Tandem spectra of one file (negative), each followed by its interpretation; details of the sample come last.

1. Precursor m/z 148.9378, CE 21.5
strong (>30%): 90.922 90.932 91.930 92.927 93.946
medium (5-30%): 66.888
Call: Reads as inorganic or metal-containing ion. Estimated probability 0.80. The spectrum may be mixed. Elutes at 38.6 min.

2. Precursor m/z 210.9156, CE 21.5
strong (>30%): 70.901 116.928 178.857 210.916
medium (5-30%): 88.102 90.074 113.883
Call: Reads as inorganic or metal-containing ion. Estimated probability 0.65. Elutes at 38.6 min.

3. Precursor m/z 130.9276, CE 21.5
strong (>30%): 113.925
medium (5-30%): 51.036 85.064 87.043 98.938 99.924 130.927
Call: Reads as inorganic or metal-containing ion. Estimated probability 0.80. Elutes at 38.6 min.

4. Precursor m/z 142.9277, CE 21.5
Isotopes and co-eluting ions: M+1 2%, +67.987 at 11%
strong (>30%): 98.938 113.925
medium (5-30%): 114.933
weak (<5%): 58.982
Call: Reads as inorganic or metal-containing ion. This scan alone may not settle the call. Estimated probability 0.78. Elutes at 38.6 min.

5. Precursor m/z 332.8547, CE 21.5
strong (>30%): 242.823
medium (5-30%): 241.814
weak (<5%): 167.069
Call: Reads as inorganic or metal-containing ion. This scan alone may not settle the call. Estimated probability 0.78. Elutes at 38.6 min.

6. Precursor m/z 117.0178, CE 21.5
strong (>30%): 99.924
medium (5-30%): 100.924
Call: Reads as inorganic or metal-containing ion. This scan alone may not settle the call. Estimated probability 0.78. The spectrum may be mixed. Elutes at 38.6 min.

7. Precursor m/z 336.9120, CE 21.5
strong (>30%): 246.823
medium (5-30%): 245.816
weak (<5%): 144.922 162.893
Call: Reads as inorganic or metal-containing ion. Estimated probability 0.80. The spectrum may be mixed. Elutes at 38.6 min.

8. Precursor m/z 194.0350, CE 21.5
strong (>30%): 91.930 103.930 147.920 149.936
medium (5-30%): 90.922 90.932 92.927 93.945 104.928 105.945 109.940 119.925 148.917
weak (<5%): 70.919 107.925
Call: Reads as inorganic or metal-containing ion. Estimated probability 0.80. The spectrum may be mixed. Elutes at 38.6 min.

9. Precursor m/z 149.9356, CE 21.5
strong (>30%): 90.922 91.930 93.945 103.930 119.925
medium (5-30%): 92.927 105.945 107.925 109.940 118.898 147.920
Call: Reads as inorganic or metal-containing ion. Estimated probability 0.80. Elutes at 38.6 min.

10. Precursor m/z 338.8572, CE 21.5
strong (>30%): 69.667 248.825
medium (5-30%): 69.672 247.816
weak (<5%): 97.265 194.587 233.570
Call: Reads as inorganic or metal-containing ion. This scan alone may not settle the call. Estimated probability 0.78. Elutes at 38.6 min.

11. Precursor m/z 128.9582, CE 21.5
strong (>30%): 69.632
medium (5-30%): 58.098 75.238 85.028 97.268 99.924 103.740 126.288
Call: Reads as inorganic or metal-containing ion. This scan alone may not settle the call. Estimated probability 0.78. The spectrum may be mixed. Elutes at 38.6 min.

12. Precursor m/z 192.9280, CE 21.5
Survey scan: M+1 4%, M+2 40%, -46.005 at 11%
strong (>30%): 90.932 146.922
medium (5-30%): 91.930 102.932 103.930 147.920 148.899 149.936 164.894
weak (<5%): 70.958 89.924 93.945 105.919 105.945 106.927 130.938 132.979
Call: Reads as inorganic or metal-containing ion. Estimated probability 0.80. Elutes at 38.6 min.

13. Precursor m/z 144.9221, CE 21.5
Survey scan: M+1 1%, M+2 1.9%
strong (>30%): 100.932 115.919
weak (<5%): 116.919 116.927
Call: Reads as inorganic or metal-containing ion. Estimated probability 0.80. Elutes at 38.6 min.

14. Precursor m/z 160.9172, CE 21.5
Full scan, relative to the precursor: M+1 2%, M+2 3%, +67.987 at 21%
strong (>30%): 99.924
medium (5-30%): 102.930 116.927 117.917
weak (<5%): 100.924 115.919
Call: Reads as inorganic or metal-containing ion. Estimated probability 0.80. Elutes at 38.6 min.

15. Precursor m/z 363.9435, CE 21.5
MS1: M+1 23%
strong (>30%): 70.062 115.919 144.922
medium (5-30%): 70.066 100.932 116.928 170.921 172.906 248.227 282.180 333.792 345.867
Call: Reads as inorganic or metal-containing ion. Estimated probability 0.65. Elutes at 38.6 min.

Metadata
Sample origin: Solanum lycopersicum
Instrument: Thermo Q Exactive Plus Orbitrap
Extract: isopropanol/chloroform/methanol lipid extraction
Method: C30 reversed phase, negative mode
Material: roots
Strain: Moneymaker
Treatment: hypoxia (48 h waterlogging)
This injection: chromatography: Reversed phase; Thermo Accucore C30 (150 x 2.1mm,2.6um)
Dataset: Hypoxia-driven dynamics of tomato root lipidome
